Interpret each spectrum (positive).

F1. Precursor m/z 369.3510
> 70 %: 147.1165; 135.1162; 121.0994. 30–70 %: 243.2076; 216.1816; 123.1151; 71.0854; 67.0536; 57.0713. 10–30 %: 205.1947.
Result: Fragments with one fitting formula: 147.1165 C11H15+, 135.1162 C10H15+, 71.0854 C5H11+, 67.0536 C5H7+. Formula: undetermined. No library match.

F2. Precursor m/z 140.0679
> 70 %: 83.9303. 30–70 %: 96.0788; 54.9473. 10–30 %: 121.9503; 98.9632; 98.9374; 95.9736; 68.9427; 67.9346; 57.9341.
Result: Best ion formula, uncertain: C5H11NNaO2+. The call may need more than this one scan. Some main peaks are unassigned, so the spectrum may be mixed.

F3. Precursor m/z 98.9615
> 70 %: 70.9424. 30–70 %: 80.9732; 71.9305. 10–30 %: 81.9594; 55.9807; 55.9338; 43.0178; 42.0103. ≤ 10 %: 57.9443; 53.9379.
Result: Likely inorganic or metal-containing ion. Estimated probability 0.80.

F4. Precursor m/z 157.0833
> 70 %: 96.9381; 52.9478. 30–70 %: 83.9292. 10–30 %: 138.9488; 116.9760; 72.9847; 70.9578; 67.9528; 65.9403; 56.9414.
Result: Likely inorganic or metal-containing ion. Estimated probability 0.80.

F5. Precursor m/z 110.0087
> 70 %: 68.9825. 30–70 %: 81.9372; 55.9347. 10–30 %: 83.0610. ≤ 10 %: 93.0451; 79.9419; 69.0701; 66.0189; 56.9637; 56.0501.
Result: Likely inorganic or metal-containing ion. Estimated probability 0.80.

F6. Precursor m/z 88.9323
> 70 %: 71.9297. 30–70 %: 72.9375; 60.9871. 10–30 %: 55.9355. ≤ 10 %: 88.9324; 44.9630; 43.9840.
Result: Likely inorganic or metal-containing ion. Estimated probability 0.80.

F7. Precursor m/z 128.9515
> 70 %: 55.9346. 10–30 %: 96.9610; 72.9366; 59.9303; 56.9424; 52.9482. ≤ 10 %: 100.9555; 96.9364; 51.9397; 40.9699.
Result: Likely inorganic or metal-containing ion. Estimated probability 0.80.

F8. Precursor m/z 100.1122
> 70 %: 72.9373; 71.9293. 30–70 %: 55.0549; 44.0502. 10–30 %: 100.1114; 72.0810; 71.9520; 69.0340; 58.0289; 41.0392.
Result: Ion C6H14N+, likely [M+H]+ of C6H13N; structure open. Some main peaks are unassigned, so the spectrum may be mixed.

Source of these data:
Sample origin: Homo sapiens
Mass spectrometer: 6545 Q-TOF LC/MS
Study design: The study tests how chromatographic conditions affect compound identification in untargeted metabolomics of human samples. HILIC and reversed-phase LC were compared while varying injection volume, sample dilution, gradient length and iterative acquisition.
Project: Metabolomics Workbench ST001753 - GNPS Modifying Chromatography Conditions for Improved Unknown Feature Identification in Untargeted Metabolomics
